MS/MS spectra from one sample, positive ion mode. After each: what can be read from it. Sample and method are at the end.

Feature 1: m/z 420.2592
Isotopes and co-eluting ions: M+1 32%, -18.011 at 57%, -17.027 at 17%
'59.059' '181'
'97.065' '177' C6H9O+
'115.027' '160'
'125.078' '202'
'135.995' '151'
'171.138' '1000' C10H19O2+
'184.074' '244'
'343.006' '161'
Best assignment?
Ion formula probably C20H38NO8+. This ion alone may not settle the call. RT = 220 s Collision energy 30.

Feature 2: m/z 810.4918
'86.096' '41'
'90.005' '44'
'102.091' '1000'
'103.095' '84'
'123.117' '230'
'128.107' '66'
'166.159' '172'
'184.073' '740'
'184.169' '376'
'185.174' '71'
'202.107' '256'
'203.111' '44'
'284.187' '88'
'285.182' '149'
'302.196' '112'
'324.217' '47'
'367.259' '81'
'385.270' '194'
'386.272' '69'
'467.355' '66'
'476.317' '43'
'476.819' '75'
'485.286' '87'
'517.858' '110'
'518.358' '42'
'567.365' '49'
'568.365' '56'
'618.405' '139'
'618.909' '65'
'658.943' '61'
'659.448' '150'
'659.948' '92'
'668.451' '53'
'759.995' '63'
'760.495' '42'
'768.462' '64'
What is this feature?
By mass alone: 166.159 C11H20N+, 128.107 C7H14NO+, 123.117 C9H15+, 102.091 C5H12NO+. The spectrum may be mixed. RT = 220 s Collision energy 30.

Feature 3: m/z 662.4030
'86.096' '26'
'184.073' '1000' C5H15NO4P+
What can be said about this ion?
C33H61NO10P+; most likely C33H60NO10P as [M+H]+. No structure assigned. Likely class: Glycerophospholipids. The spectrum may be mixed. RT = 220 s Collision energy 30.

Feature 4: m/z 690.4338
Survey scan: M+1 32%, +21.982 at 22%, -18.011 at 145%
'86.096' '31'
'184.073' '1000' C5H15NO4P+
'185.077' '23'
'690.432' '50' precursor
Identity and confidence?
A weak lead: PS 29:2, C35H64NO10P, [M+H]+. RT = 220 s Collision energy 30.

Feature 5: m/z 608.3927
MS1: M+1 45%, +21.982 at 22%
'184.073' '1000' C5H15NO4P+
'467.340' '34'
'608.393' '48' precursor
Best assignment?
A weak lead: PC 22:1;O, C30H58NO9P, [M+H]+. RT = 220 s Collision energy 30.

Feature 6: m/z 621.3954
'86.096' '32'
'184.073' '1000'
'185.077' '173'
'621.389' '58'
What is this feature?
The ion is C31H59NO9P+. Likely class: Glycerophospholipids. What was isolated is the M+1 isotope of that ion. RT = 220 s Collision energy 30.

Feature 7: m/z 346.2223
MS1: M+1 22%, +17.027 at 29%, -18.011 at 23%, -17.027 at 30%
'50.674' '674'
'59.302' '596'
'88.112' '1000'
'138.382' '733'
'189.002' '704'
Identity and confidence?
Ion formula probably C17H32NO6+. A better scan would help confirm this. Much of the strong signal is not assigned to this ion. RT = 221 s Collision energy 30.

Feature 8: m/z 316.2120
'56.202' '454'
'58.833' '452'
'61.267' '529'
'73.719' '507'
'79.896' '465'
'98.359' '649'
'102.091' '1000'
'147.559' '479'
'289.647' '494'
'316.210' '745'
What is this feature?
Ion formula probably C16H30NO5+. A better scan would help confirm this. Much of the strong signal is not assigned to this ion. The spectrum may be mixed. RT = 221 s Collision energy 30.

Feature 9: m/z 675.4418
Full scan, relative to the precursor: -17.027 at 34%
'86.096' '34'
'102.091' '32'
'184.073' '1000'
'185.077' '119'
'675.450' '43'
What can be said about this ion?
Ion formula probably C35H65NO9P+. What was isolated is the M+1 isotope of that ion. RT = 221 s Collision energy 30.

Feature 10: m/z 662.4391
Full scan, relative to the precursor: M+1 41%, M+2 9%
'86.096' '23'
'184.073' '1000' C5H15NO4P+
'662.436' '33' precursor
Identity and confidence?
Probably PS O-28:2, C34H64NO9P, as [M+H]+. RT = 222 s Collision energy 30.

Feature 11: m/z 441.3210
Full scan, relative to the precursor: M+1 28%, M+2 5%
'57.033' '106' C3H5O+
'57.070' '99' C4H9+
'60.081' '174'
'67.054' '120' C5H7+
'69.070' '171' C5H9+
'71.086' '159' C5H11+
'81.070' '227' C6H9+
'83.086' '261' C6H11+
'85.028' '1000' C4H5O2+
'93.070' '94' C7H9+
'95.085' '342' C7H11+
'96.131' '90'
'97.101' '148' C7H13+
'107.086' '100' C8H11+
'109.101' '256' C8H13+
'111.117' '127' C8H15+
'117.054' '145' C5H9O3+
'121.101' '209' C9H13+
'123.117' '202' C9H15+
'135.117' '157' C10H15+
'136.121' '90'
'149.133' '189' C11H17+
'159.065' '860' C7H11O4+
'247.242' '183' C18H31+
'265.250' '396'
'303.372' '97'
'381.299' '723' C23H41O4+ (loss of C2H4O2)
Annotation?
C25H45O6+; most likely C25H44O6 as [M+H]+. No structure assigned. Likely class: Glycerolipids. RT = 222 s Collision energy 30.

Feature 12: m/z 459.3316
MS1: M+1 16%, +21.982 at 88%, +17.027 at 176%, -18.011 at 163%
'59.060' '99'
'69.070' '84' C5H9+
'95.085' '144' C7H11+
'102.013' '75'
'107.085' '86' C8H11+
'109.101' '88' C8H13+
'111.117' '87' C8H15+
'117.054' '547' C5H9O3+
'123.116' '113' C9H15+
'137.133' '99' C10H17+
'247.761' '69'
'265.252' '152' C18H33O+
'339.289' '140' C21H39O3+
'369.242' '68'
'381.300' '1000' C23H41O4+ (loss of C2H6O3)
Which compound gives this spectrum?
C25H47O7+; most likely C25H46O7 as [M+H]+. No structure assigned. RT = 222 s Collision energy 30.
Candidates for C25H46O7 [M+H]+, with the chance of each: 0.14 CCCCCCCCCCCCCCCC(CC(=O)OC(CO)COC(C)=O)OC(C)=O; 0.86 none of these

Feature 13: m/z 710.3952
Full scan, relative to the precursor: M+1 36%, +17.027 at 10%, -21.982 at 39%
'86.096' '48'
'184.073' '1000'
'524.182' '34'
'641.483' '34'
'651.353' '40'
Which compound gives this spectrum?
Not annotated. RT = 223 s Collision energy 30.

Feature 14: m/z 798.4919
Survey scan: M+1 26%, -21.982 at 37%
'86.096' '45' C5H12N+
'184.073' '1000' C5H15NO4P+
'798.499' '22' precursor
Identity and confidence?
Ion formula probably C42H73NO11P+. Likely class: Glycerophospholipids. RT = 223 s Collision energy 30.

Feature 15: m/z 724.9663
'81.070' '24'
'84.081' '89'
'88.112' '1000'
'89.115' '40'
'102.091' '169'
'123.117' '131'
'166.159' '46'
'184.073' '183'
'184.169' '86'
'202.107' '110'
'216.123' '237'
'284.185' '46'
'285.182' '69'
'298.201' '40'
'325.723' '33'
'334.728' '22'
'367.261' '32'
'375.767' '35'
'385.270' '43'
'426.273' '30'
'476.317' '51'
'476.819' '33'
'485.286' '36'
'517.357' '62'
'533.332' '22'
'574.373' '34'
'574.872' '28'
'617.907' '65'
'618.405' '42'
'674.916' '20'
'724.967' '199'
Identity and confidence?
Likely multiply charged ion. This ion alone may not settle the call. The spectrum may be mixed. RT = 223 s Collision energy 30.

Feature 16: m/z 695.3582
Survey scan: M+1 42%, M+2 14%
'86.096' '75' C5H12N+
'87.969' '55'
'99.936' '65'
'107.863' '65'
'123.116' '110' C9H15+
'184.073' '1000' C5H15NO4P+
'185.077' '160'
'202.107' '60' C9H16NO4+
'216.124' '66'
'334.726' '87'
'453.303' '64'
'542.286' '56'
What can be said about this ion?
Ion formula probably C35H57N2O8P2+. This ion alone may not settle the call. RT = 223 s Collision energy 30.

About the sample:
Organism: Caenorhabditis elegans
MS platform: Thermo Orbitrap ID-X Tribrid
Study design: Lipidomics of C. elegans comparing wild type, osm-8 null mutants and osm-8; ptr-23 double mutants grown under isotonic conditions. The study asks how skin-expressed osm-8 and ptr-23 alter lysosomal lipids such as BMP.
Material: whole worms (day 1 adults)
Medium: NGM plates with OP50, 51 mM NaCl
Genotype: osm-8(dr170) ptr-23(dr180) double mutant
Method: positive mode lipidomics, C18
Time: day 1 adult
Project: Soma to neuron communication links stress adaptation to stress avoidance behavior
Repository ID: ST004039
